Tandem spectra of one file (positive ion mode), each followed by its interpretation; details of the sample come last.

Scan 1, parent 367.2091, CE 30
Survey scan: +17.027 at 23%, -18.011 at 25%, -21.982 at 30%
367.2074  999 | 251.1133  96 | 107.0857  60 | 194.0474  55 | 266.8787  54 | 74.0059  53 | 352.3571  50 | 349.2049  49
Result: Composition C18H32NaO6+; not identified further. This ion alone may not settle the call. RT = 837 s

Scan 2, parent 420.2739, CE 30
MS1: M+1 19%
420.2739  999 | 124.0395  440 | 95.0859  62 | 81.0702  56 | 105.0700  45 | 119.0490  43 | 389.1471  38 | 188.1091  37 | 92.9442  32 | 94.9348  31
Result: Tentative composition C24H38NO5+. A better scan would help confirm this. Estimated probability 0.70. RT = 837 s.
Fragment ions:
420.2739 = precursor
124.0395 = C6H6NO2+
119.0490 = C8H7O+
105.0700 = C8H9+
95.0859 = C7H11+
81.0702 = C6H9+

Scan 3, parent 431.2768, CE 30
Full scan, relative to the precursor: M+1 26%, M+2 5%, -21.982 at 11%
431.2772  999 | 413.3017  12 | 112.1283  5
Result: Composition C24H40NaO5+; not identified further. This ion alone may not settle the call. RT = 838 s

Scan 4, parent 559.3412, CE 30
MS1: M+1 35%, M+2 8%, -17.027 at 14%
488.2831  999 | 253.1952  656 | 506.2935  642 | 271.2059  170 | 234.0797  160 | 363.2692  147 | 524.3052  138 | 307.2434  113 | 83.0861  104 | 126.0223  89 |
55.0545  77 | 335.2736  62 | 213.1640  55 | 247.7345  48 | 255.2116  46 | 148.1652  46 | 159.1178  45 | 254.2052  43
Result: Tentative composition C28H51N2O7S+. Estimated probability 0.51. RT = 838 s.
Fragment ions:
524.3052 = C28H46NO6S+ (loss of H2O + NH3)
506.2935 = C28H44NO5S+ (loss of 2 H2O + NH3)
488.2831 = C28H42NO4S+ (loss of H9NO3)
363.2692 = C26H35O+ (loss of C2H16N2O6S)
271.2059 = C19H27O+
255.2116 = C19H27+
253.1952 = C19H25+
234.0797 = C9H16NO4S+
213.1640 = C16H21+
159.1178 = C12H15+
126.0223 = C2H8NO3S+
83.0861 = C6H11+
55.0545 = C4H7+

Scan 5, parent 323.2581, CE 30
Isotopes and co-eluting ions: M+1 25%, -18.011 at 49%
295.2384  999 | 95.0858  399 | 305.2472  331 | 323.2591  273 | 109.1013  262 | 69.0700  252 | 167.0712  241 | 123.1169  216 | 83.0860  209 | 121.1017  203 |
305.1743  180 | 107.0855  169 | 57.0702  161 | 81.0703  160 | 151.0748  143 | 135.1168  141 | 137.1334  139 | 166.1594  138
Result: Composition C20H35O3+; not identified further. Estimated probability 0.99. RT = 840 s.
Fragment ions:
323.2591 = precursor
305.2472 = C20H33O2+ (loss of H2O)
167.0712 = C9H11O3+ (loss of C11H24)
151.0748 = C9H11O2+ (loss of C11H24O)
137.1334 = C10H17+ (loss of C10H18O3)
135.1168 = C10H15+ (loss of C10H20O3)
123.1169 = C9H15+
121.1017 = C9H13+
109.1013 = C8H13+
107.0855 = C8H11+
95.0858 = C7H11+
83.0860 = C6H11+
81.0703 = C6H9+
69.0700 = C5H9+
57.0702 = C4H9+

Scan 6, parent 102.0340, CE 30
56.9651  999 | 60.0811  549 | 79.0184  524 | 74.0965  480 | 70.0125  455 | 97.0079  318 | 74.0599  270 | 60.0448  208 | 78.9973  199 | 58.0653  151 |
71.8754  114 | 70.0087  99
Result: No formula scored well. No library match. The spectrum may be mixed. RT = 842 s

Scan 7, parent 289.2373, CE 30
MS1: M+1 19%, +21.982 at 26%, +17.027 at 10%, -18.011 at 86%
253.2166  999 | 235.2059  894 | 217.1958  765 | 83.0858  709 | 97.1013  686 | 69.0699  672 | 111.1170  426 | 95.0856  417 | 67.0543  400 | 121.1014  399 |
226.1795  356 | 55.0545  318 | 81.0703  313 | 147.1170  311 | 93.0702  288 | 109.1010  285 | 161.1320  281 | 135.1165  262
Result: Ion C16H33O4+, likely [M+H]+ of C16H32O4; structure open. Class: Fatty Acyls. Estimated probability 0.96. RT = 843 s.
Possible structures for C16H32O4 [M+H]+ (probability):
13% 10,16-dihydroxyhexadecanoic acid, O=C(O)CCCCCCCCC(O)CCCCCCO
5% 9,16-dihydroxy-palmitic acid, O=C(O)CCCCCCCC(O)CCCCCCCO
3% 11,16-dihydroxyhexadecanoic acid, O=C(O)CCCCCCCCCC(O)CCCCCO
79% something else
Fragment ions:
253.2166 = C16H29O2+ (loss of 2 H2O)
235.2059 = C16H27O+ (loss of 3 H2O)
217.1958 = C16H25+ (loss of H8O4)
147.1170 = C11H15+ (loss of C5H18O4)
135.1165 = C10H15+ (loss of C6H18O4)
121.1014 = C9H13+ (loss of C7H20O4)
111.1170 = C8H15+ (loss of C8H18O4)
109.1010 = C8H13+ (loss of C8H20O4)
97.1013 = C7H13+ (loss of C9H20O4)
95.0856 = C7H11+ (loss of C9H22O4)
93.0702 = C7H9+ (loss of C9H24O4)
83.0858 = C6H11+
81.0703 = C6H9+
69.0699 = C5H9+
67.0543 = C5H7+
55.0545 = C4H7+

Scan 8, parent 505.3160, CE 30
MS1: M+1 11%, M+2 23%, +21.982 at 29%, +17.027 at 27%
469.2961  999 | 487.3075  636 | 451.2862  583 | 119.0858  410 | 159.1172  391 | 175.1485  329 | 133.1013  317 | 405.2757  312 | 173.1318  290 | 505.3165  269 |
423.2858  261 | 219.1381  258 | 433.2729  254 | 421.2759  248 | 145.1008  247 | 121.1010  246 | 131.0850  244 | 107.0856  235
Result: Ion C29H45O7+, likely [M+H]+ of C29H44O7; structure open. Estimated probability 0.84. RT = 843 s.
Fragment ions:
505.3165 = precursor
469.2961 = C29H41O5+ (loss of 2 H2O)
451.2862 = C29H39O4+ (loss of 3 H2O)
433.2729 = C29H37O3+ (loss of H8O4)
219.1381 = C14H19O2+
175.1485 = C13H19+
173.1318 = C13H17+
159.1172 = C12H15+
145.1008 = C11H13+
133.1013 = C10H13+
131.0850 = C10H11+
121.1010 = C9H13+
119.0858 = C9H11+
107.0856 = C8H11+

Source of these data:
Instrument: Thermo Q Exactive Orbitrap
Study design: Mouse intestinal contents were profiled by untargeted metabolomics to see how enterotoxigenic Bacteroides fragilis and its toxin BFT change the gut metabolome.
Run type: pooled QC
Sample: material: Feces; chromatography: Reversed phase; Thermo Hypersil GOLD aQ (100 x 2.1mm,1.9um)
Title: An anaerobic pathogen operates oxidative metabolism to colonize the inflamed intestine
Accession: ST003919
